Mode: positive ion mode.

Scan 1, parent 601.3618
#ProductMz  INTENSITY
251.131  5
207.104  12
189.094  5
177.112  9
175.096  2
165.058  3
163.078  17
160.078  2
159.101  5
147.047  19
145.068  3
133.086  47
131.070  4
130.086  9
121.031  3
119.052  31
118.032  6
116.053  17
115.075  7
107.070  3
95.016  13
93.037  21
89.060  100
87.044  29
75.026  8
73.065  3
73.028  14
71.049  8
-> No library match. Formula: undetermined. Fragments with one fitting formula: 130.086 C6H12NO2+, 89.060 C4H9O2+, 87.044 C4H7O2+, 73.028 C3H5O2+, 71.049 C4H7O+. Often a marker: 89.060 (polyethylene glycol unit); isomers are possible. RT 540 s.

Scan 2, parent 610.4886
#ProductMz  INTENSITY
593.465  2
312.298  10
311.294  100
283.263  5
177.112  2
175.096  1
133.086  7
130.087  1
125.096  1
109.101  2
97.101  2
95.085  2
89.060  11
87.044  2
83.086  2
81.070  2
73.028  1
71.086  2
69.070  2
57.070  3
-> Tentatively CCCCCCCCCCCCCCCCCC(=O)OCCOCCOCCOCCOCCOCCOCCO or a related isomer (C32H64O9, [M+NH4]+). RT 541 s.
Possible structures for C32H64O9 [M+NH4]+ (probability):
0.69 CCCCCCCCCCCCCCCCCC(=O)OCCOCCOCCOCCOCCOCCOCCO
0.31 other

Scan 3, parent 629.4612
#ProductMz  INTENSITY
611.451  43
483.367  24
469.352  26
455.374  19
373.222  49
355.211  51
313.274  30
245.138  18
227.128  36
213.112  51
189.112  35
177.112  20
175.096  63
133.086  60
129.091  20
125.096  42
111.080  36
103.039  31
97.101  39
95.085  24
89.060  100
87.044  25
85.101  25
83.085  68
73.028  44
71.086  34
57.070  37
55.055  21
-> Fragments: 175.096 C8H15O4+, 83.085 C6H11+. Best ion formula, uncertain: C35H65O9+. RT 540 s.

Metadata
Source given for the study: built environment
Acquired on: Q Exactive
Sample metadata: material: metal surface swab; setting: research building; method: C18 positive ESI Q Exactive Plus; surface location: WomensRestroom_DoorHandle; extract: 50% ethanol
Study: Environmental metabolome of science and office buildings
